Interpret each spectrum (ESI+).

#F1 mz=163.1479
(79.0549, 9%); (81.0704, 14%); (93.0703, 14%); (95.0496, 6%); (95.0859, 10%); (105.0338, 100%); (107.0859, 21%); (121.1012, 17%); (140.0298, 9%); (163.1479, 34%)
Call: Ion formula probably C12H19+. May be an in-source fragment. RT 7.4 min.

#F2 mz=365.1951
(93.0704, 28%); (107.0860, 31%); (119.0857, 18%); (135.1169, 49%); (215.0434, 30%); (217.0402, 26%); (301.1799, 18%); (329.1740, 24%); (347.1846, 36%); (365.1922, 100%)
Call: Neutral losses: H2O to 347.1846, 2 H2O to 329.1740, CH2O2 + H2O to 301.1799. Small ions: 135.1169 C10H15+, 119.0857 C9H11+, 107.0860 C8H11+, 93.0704 C7H9+. Formula: undetermined. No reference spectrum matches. RT 7.3 min.

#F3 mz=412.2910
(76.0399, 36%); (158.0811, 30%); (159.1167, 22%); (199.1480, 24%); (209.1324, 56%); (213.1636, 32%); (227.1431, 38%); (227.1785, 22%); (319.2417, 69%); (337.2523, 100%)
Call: Small ions: 159.1167 C12H15+, 158.0811 C7H12NO3+, 76.0399 C2H6NO2+. Formula: undetermined. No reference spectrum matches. RT 7.7 min.

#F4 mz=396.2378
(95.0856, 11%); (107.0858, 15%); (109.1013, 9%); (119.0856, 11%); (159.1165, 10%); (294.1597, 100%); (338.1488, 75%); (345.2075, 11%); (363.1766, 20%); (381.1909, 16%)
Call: Ion formula probably C21H34NO6+. RT 8.3 min.

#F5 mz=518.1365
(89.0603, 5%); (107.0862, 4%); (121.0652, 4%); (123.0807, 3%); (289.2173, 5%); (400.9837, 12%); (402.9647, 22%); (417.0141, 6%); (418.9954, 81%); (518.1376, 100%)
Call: Small ions: 121.0652 C8H9O+, 107.0862 C8H11+, 89.0603 C4H9O2+. Formula: undetermined. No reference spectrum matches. RT 9.0 min.

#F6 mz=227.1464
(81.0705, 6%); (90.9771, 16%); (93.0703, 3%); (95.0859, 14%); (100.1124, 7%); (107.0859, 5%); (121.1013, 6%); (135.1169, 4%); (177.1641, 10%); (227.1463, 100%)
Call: Likely formula C13H22OS ([M+H]+, ion C13H23OS+). A better scan would help confirm this. RT 8.6 min.
Fragment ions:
  227.1463: C13H23OS+ (precursor)
  177.1641: C13H21+
  135.1169: C10H15+
  121.1013: C9H13+
  107.0859: C8H11+
  95.0859: C7H11+
  93.0703: C7H9+
  81.0705: C6H9+

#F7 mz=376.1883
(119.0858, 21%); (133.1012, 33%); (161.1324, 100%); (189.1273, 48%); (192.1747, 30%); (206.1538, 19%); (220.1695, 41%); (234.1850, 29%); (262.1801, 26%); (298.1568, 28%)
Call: Small ions: 161.1324 C12H17+, 133.1012 C10H13+, 119.0858 C9H11+. Ranked ion formulas (unconfirmed): C17H31NO6P+, score 0.15. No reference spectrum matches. RT 8.2 min.

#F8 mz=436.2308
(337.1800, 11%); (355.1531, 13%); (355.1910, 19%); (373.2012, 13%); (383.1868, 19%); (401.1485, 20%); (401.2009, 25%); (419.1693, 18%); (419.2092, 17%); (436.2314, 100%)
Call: Likely formula C23H30O7 ([M+NH4]+, ion C23H34NO7+). A better scan would help confirm this. RT 7.0 min.
Fragment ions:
  436.2314: C23H34NO7+ (precursor)
  383.1868: C23H27O5+
  373.2012: C22H29O5+
  355.1910: C22H27O4+
  337.1800: C22H25O3+

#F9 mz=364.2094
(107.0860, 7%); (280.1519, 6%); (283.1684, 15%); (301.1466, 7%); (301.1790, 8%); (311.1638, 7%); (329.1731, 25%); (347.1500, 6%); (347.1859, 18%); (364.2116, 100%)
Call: Tentatively the lipid FA 16:2;O2 amide of glycine (C18H31NO5, [M+Na]+). This ion alone may not settle the call. RT 8.3 min.
Fragment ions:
  364.2116: C18H31NNaO5+ (precursor)
  301.1790: C17H26NaO3+
  280.1519: C13H23NNaO4+
  107.0860: C8H11+

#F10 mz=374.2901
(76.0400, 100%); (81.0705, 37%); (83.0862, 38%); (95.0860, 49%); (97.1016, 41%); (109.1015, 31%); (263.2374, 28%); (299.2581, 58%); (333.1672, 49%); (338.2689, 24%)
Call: Likely formula C20H39NO5 ([M+H]+, ion C20H40NO5+). RT 9.2 min.
Fragment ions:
  338.2689: C20H36NO3+
  299.2581: C18H35O3+
  263.2374: C18H31O+
  109.1015: C8H13+
  97.1016: C7H13+
  95.0860: C7H11+
  83.0862: C6H11+
  81.0705: C6H9+
  76.0400: C2H6NO2+

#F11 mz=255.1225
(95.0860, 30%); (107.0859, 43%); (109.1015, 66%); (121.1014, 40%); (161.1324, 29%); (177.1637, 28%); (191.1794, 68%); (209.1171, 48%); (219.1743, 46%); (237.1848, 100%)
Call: Ion formula probably C13H19O5+. RT 9.2 min.
Fragment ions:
  209.1171: C12H17O3+
  121.1014: C9H13+
  109.1015: C8H13+
  107.0859: C8H11+
  95.0860: C7H11+

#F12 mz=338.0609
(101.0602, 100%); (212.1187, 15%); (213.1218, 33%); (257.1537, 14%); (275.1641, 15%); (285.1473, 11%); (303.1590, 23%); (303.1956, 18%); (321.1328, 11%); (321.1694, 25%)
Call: Small ions: 101.0602 C5H9O2+. Formula: undetermined. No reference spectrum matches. RT 8.0 min.

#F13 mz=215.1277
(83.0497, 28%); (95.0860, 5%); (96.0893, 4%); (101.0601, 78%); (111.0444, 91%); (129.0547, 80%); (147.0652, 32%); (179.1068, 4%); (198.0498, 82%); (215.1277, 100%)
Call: Likely formula C11H18O4 ([M+H]+, ion C11H19O4+). RT 7.2 min.
Fragment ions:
  215.1277: C11H19O4+ (precursor)
  179.1068: C11H15O2+
  147.0652: C6H11O4+
  129.0547: C6H9O3+
  111.0444: C6H7O2+
  101.0601: C5H9O2+
  95.0860: C7H11+
  83.0497: C5H7O+

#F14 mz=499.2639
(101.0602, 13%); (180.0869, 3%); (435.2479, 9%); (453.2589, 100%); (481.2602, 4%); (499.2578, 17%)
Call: Neutral losses: CH2O2 to 453.2589. Ranked ion formulas (unconfirmed): C24H39N2O9+, score 0.53. The first would be C24H38N2O9 as [M+H]+. Under C24H39N2O9+: assigned ions: 453.2589 C23H37N2O7+, 101.0602 C5H9O2+. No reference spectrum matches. RT 8.8 min.

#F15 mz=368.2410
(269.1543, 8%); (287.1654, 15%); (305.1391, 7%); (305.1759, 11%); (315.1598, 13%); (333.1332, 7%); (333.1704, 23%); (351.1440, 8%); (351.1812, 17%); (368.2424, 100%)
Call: Ion formula C18H35NNaO5+; adduct and structure open. This ion alone may not settle the call. RT 6.7 min.

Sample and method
Source given for the study: environmental samples
MS platform: Q Exactive
Study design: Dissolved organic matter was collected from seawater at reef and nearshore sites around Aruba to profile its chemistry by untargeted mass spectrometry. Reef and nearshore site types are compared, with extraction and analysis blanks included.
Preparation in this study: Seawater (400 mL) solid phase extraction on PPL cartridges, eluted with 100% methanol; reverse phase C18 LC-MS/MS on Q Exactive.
Sample: depth (m): 10; material: seawater dissolved organic matter; method: C18 reverse phase, Q Exactive; extract: solid phase extraction (PPL), methanol elution; setting: reef
Project: DOM samples from Aruba 2019
Repository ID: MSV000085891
